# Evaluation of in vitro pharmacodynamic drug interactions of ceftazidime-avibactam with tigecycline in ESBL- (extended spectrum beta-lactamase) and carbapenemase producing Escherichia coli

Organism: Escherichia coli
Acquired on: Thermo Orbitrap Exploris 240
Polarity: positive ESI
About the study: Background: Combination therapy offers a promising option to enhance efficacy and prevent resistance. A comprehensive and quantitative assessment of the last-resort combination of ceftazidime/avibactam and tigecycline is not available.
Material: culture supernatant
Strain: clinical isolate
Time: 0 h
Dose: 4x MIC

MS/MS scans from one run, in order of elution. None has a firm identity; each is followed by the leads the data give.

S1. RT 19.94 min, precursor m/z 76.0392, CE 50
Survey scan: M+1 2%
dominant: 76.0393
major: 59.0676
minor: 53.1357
Best ion formula, uncertain: C2H6NO2+. This scan alone may not settle the call.

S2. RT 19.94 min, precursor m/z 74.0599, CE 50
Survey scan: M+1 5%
dominant: 74.0599 [C3H8NO+ (precursor)]; 56.0494 [C3H6N+]
major: 57.0334 [C3H5O+]
minor: 46.0651 [C2H8N+]; 57.0698
Ion C3H8NO+, likely [M+H]+ of C3H7NO; structure open.
Ranked candidates for C3H7NO [M+H]+: Aminoacetone, CC(=O)CN (39%) | Propanamide, CCC(N)=O (9%) | 2-aminoprop-2-en-1-ol, C=C(N)CO (3%) | other (49%)

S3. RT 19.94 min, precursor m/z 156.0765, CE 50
dominant: 110.0712 [C5H8N3+ histidine immonium]
minor: 95.0603 [C5H7N2+]; 83.0604 [C4H7N2+]; 63.0175; 156.0778 [C6H10N3O2+ (precursor)]; 60.0565; 136.8687; 110.0969; 93.0452 [C5H5N2+]
Likely histidine, NC(Cc1c[nH]cn1)C(=O)O (C6H9N3O2, [M+H]+).
Ranked candidates for C6H9N3O2 [M+H]+: histidine, NC(Cc1c[nH]cn1)C(=O)O (88%) | other (12%)

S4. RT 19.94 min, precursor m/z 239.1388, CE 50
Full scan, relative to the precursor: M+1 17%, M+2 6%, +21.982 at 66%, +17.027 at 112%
dominant: 98.0599 [C5H8NO+]
major: 70.0652 [C4H8N+]
minor: 217.1249; 70.0608; 126.0553 [C6H8NO2+]; 122.0706; 61.9930; 120.9689
Best ion formula, uncertain: C12H19N2O3+.
Ranked candidates for C12H18N2O3 [M+H]+: O=C1CCCN1CC(=O)N1CC(O)(C2CC2)C1 (14%) | other (86%)

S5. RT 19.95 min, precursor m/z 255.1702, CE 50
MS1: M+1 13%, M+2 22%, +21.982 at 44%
dominant: 70.0651 [C4H8N+]; 86.0966 [C5H12N+]
major: 132.9875; 255.1712 [C13H23N2O3+ (precursor)]; 69.0282; 108.0000; 89.0513
Best ion formula, uncertain: C13H23N2O3+.

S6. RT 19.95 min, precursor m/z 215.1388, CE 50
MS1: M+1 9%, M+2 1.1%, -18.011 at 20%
dominant: 70.0650 [C4H8N+]
Likely H-Pro-Val-OH, CC(C)C(NC(=O)C1CCCN1)C(=O)O or a close isomer (C10H18N2O3, [M+H]+). Likely class: Carboxylic acids and derivatives.
Ranked candidates for C10H18N2O3 [M+H]+: H-Pro-Val-OH, CC(C)C(NC(=O)C1CCCN1)C(=O)O (78%) | other (22%)

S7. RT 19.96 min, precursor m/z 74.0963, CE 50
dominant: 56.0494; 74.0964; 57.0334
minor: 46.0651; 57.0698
Ion C4H12N+, likely [M+H]+ of C4H11N; structure open. The spectrum may be mixed.

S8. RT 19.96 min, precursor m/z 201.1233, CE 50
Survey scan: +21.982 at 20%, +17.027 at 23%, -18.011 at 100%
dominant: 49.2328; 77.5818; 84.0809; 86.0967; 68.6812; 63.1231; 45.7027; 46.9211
Best ion formula, uncertain: C9H17N2O3+. Much of the strong signal is not assigned to this ion.

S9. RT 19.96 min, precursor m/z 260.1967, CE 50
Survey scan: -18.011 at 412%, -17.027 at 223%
dominant: 84.0807 [C5H10N+]
major: 86.0962 [C5H12N+]
minor: 122.2149; 59.6761; 100.7714
Ion C12H26N3O3+, likely [M+H]+ of C12H25N3O3; structure open. Likely class: Carboxylic acids and derivatives.

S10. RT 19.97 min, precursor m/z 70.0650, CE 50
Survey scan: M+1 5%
dominant: 70.0650 [C4H8N+ (precursor)]
trace: 43.0542 [C3H7+]; 41.0384 [C3H5+]; 68.0493
Composition C4H8N+; not identified further.

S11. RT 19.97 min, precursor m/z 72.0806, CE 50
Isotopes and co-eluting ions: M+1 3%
dominant: 72.0807 [C4H10N+ (precursor)]; 55.0541 [C4H7+]
minor: 57.0573
Composition C4H10N+; not identified further. May be an in-source fragment.

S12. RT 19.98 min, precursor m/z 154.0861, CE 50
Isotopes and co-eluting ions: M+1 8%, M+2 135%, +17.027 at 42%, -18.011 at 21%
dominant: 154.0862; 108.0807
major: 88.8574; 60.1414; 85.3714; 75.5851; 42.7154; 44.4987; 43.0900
Composition C8H12NO2+; not identified further. This scan alone may not settle the call.

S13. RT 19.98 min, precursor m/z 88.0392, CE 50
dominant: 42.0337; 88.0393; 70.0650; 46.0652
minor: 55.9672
Ion C3H6NO2+, likely [M+H]+ of C3H5NO2; structure open. The spectrum may be mixed.

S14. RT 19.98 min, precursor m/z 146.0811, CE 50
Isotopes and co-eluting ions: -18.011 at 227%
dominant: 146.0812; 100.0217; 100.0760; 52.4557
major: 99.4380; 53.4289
Composition C6H12NO3+; not identified further. This scan alone may not settle the call. Much of the strong signal is not assigned to this ion.

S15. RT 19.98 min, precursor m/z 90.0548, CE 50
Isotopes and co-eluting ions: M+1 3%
dominant: 44.0494 [C2H6N+]
minor: 90.0549 [C3H8NO2+ (precursor)]
[M+H]+ of C3H7NO2; best candidate, uncertain: Alanine, CC(N)C(=O)O.
Ranked candidates for C3H7NO2 [M+H]+: Alanine, CC(N)C(=O)O (51%) | Sarcosine, CNCC(=O)O (13%) | other (36%)

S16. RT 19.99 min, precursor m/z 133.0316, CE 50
dominant: 87.0262 [C4H7S+]; 61.0106 [C2H5S+]
major: 87.0996; 133.0318 [C5H9O2S+ (precursor)]; 44.9793 [CHS+]
minor: 57.0334 [C3H5O+]; 85.0109 [C4H5S+]; 86.0964; 58.9951 [C2H3S+]; 87.0934; 58.0369; 85.0285 [C4H5O2+]; 53.0386 [C4H5+]; 105.0005 [C3H5O2S+]
Ion C5H9O2S+, likely [M+H]+ of C5H8O2S; structure open. The spectrum may be mixed.
Ranked candidates for C5H8O2S [M+H]+: 3-methylsulfanyloxolan-2-one, CSC1CCOC1=O (19%) | other (81%)

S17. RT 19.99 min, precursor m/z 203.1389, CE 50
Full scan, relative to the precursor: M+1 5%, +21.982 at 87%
dominant: 86.0964 [C5H12N+]
major: 132.1026 [C6H14NO2+]; 112.0758 [C6H10NO+]
minor: 201.0031
Ion C9H19N2O3+, likely [M+H]+ of C9H18N2O3; structure open. Likely class: Carboxylic acids and derivatives.
Ranked candidates for C9H18N2O3 [M+H]+: Ala-Ile, CCC(C)C(NC(=O)C(C)N)C(=O)O (30%) | Ala-Leu, CC(C)CC(NC(=O)C(C)N)C(=O)O (5%) | other (65%)
